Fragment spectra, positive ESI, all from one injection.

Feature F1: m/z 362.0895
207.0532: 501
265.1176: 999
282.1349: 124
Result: [M+Na]+ of C12H21NO8S; probably topiramate, CC1(C)OC2COC3(COS(N)(=O)=O)OC(C)(C)OC3C2O1 or a near isomer. This scan alone may not settle the call. Retention time: 2.9 min.
Candidates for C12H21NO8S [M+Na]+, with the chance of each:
  0.87 topiramate, CC1(C)OC2COC3(COS(N)(=O)=O)OC(C)(C)OC3C2O1
  0.13 not listed

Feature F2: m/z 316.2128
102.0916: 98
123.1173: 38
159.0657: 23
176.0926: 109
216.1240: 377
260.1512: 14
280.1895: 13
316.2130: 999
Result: Tentatively COC(=O)CCC(=O)OCCN1C(C)(C)CC(O)CC1(C)C (C16H29NO5, [M+H]+). Retention time: 3.2 min.
Candidates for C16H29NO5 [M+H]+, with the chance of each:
  0.63 COC(=O)CCC(=O)OCCN1C(C)(C)CC(O)CC1(C)C
  0.06 C=C(CC(=O)OC)OOCCN1C(C)(C)CC(O)CC1(C)C
  0.03 COC(=O)CCC(=O)OCCN1C(C)(C)CCC(O)C1(C)C
  0.28 not listed
Peak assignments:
  102.0916: C5H12NO+
  123.1173: C9H15+ (C7H15NO5 lost)
  159.0657: C7H11O4+ (C9H19NO lost)
  176.0926: C7H14NO4+ (C9H16O lost)
  216.1240: C10H18NO4+ (C6H12O lost)
  316.2130: C16H30NO5+ precursor

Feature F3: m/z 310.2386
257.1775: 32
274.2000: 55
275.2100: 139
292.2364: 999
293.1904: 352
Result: Composition C18H32NO3+; not identified further. This scan alone may not settle the call. Some main peaks are unassigned, so the spectrum may be mixed. Retention time: 3.3 min.

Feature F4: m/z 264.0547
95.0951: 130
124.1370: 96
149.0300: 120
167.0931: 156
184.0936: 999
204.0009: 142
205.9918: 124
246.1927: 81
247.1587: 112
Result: Best ion formula, uncertain: C9H14NO6S+. This scan alone may not settle the call. Some main peaks are unassigned, so the spectrum may be mixed. Retention time: 2.9 min.

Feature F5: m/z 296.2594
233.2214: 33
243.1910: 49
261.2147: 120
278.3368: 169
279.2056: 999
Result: Composition C18H34NO2+; not identified further. This scan alone may not settle the call. Some main peaks are unassigned, so the spectrum may be mixed. Retention time: 3.2 min.

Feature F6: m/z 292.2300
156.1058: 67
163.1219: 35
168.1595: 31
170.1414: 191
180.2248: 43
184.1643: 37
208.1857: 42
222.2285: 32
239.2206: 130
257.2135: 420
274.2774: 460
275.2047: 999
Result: Best ion formula, uncertain: C18H30NO2+. This scan alone may not settle the call. Retention time: 3.3 min.

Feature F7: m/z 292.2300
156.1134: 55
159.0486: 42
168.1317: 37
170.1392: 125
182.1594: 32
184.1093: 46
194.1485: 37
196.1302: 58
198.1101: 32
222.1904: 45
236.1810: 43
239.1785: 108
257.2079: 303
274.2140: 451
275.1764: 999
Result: Best ion formula, uncertain: C18H30NO2+. This scan alone may not settle the call. Some main peaks are unassigned, so the spectrum may be mixed. Retention time: 3.1 min.

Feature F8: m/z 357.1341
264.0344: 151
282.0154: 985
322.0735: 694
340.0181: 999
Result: Composition C12H25N2O8S+; not identified further. This scan alone may not settle the call. Some main peaks are unassigned, so the spectrum may be mixed. Retention time: 2.8 min.

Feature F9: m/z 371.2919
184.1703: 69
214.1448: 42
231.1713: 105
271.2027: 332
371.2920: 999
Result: Likely formula C20H38N2O4 ([M+H]+, ion C20H39N2O4+). Retention time: 3.1 min.
Peak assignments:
  184.1703: C11H22NO+ (C9H17NO3 lost)
  214.1448: C11H20NO3+ (C9H19NO lost)
  231.1713: C11H23N2O3+ (C9H16O lost)
  271.2027: C14H27N2O3+ (C6H12O lost)
  371.2920: C20H39N2O4+ precursor

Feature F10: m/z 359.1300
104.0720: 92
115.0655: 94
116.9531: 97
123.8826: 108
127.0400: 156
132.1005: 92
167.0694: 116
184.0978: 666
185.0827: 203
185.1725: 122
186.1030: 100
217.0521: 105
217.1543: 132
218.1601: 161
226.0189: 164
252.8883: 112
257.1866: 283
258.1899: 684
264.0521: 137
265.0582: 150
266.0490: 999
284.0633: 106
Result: Best ion formula, uncertain: C12H25N2O8S+. The selected precursor is its M+2 isotope peak. Retention time: 3.0 min.

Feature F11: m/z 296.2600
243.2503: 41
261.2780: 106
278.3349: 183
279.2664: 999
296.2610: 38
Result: Composition C18H34NO2+; not identified further. This scan alone may not settle the call. Some main peaks are unassigned, so the spectrum may be mixed. Retention time: 3.1 min.

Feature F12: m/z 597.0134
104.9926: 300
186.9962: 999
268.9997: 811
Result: Probably not a sample metabolite as such: salt cluster ion, C14H21O14Na8+. Retention time: 2.8 min.

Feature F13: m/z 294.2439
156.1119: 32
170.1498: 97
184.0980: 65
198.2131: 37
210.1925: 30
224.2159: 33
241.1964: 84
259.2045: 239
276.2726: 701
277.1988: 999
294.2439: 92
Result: Best ion formula, uncertain: C18H32NO2+. Some main peaks are unassigned, so the spectrum may be mixed. Retention time: 3.0 min.

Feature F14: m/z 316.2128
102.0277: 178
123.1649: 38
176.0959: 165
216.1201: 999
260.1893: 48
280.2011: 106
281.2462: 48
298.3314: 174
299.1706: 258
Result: Composition C16H30NO5+; not identified further. This scan alone may not settle the call. Some main peaks are unassigned, so the spectrum may be mixed. Retention time: 3.2 min.

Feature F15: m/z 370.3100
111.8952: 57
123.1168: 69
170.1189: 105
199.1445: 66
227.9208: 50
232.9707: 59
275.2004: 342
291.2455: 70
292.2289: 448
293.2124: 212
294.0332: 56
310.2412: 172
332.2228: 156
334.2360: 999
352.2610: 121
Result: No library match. Formula: undetermined. Low-mass fragments fit 170.1189 C9H16NO2+, 123.1168 C9H15+. Retention time: 3.1 min.

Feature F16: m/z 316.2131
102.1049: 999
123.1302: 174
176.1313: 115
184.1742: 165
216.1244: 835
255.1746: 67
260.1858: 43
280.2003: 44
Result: Likely formula C16H29NO5 ([M+H]+, ion C16H30NO5+). This scan alone may not settle the call. Retention time: 2.9 min.
Candidates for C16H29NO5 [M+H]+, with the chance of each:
  0.24 COC(=O)CCC(=O)OCCN1C(C)(C)CC(O)CC1(C)C
  0.09 C=C(CC(=O)OC)OOCCN1C(C)(C)CC(O)CC1(C)C
  0.03 CC1(C)CC(O)CC(C)(C)N1CCOC(=O)CCCC(=O)O (in silico)
  0.64 not listed
Peak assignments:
  216.1244: C10H18NO4+ (C6H12O lost)
  260.1858: C13H26NO4+ (C3H4O lost)

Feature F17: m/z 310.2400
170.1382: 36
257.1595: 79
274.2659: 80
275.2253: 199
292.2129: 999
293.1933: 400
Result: Composition C18H32NO3+; not identified further. This scan alone may not settle the call. Some main peaks are unassigned, so the spectrum may be mixed. Retention time: 3.0 min.

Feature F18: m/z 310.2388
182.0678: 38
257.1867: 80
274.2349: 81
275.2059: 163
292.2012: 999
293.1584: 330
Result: Composition C18H32NO3+; not identified further. This scan alone may not settle the call. Retention time: 3.1 min.

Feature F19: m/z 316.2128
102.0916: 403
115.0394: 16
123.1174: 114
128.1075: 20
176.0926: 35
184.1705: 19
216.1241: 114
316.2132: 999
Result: Tentatively COC(=O)CCC(=O)OCCN1C(C)(C)CC(O)CC1(C)C (C16H29NO5, [M+H]+). Likely class: Fatty Acyls. Retention time: 3.0 min.
Candidates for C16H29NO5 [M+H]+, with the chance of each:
  0.61 COC(=O)CCC(=O)OCCN1C(C)(C)CC(O)CC1(C)C
  0.07 C=C(CC(=O)OC)OOCCN1C(C)(C)CC(O)CC1(C)C
  0.05 COC(=O)CCC(=O)OCCN1C(C)(C)CCC(O)C1(C)C
  0.27 not listed
Peak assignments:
  102.0916: C5H12NO+
  115.0394: C5H7O3+
  123.1174: C9H15+ (C7H15NO5 lost)
  128.1075: C7H14NO+ (C9H16O4 lost)
  176.0926: C7H14NO4+ (C9H16O lost)
  184.1705: C11H22NO+ (C5H8O4 lost)
  216.1241: C10H18NO4+ (C6H12O lost)
  316.2132: C16H30NO5+ precursor

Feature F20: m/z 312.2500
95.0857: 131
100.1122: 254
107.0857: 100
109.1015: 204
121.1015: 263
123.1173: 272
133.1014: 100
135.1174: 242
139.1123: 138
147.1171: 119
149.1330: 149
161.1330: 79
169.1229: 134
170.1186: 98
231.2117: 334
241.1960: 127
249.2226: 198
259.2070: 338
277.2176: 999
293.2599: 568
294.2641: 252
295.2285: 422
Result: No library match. Formula: undetermined. Low-mass fragments fit 109.1015 C8H13+, 107.0857 C8H11+, 100.1122 C6H14N+, 95.0857 C7H11+. Retention time: 3.2 min.

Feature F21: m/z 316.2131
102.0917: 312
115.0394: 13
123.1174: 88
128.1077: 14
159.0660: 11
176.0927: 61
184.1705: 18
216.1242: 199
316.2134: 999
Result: Tentatively COC(=O)CCC(=O)OCCN1C(C)(C)CC(O)CC1(C)C (C16H29NO5, [M+H]+). Retention time: 2.9 min.
Candidates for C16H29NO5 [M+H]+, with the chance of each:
  0.62 COC(=O)CCC(=O)OCCN1C(C)(C)CC(O)CC1(C)C
  0.07 C=C(CC(=O)OC)OOCCN1C(C)(C)CC(O)CC1(C)C
  0.05 COC(=O)CCC(=O)OCCN1C(C)(C)CCC(O)C1(C)C
  0.26 not listed
Peak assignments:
  102.0917: C5H12NO+
  115.0394: C5H7O3+
  123.1174: C9H15+ (C7H15NO5 lost)
  128.1077: C7H14NO+ (C9H16O4 lost)
  176.0927: C7H14NO4+ (C9H16O lost)
  184.1705: C11H22NO+ (C5H8O4 lost)
  216.1242: C10H18NO4+ (C6H12O lost)
  316.2134: C16H30NO5+ precursor

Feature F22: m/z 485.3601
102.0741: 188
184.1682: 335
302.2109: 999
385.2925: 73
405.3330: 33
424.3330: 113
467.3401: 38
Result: Likely formula C26H48N2O6 ([M+H]+, ion C26H49N2O6+). This scan alone may not settle the call. Retention time: 3.3 min.
Candidates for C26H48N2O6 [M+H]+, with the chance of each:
  0.44 CC1(C)CC(OC(=O)CCC(=O)OC2CC(C)(C)N(CCO)C(C)(C)C2)CC(C)(C)N1CCO
  0.05 CCON1C(C)(C)CC(OC(=O)CCC(=O)OC2CC(C)(C)N(OCC)C(C)(C)C2)CC1(C)C
  0.51 not listed
Peak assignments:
  385.2925: C22H41O5+ (C4H8N2O lost)

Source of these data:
Acquired on: LTQ Velos ETD
Method: LC-MS/MS lipidomics, positive mode
Run type: pooled QC
Project: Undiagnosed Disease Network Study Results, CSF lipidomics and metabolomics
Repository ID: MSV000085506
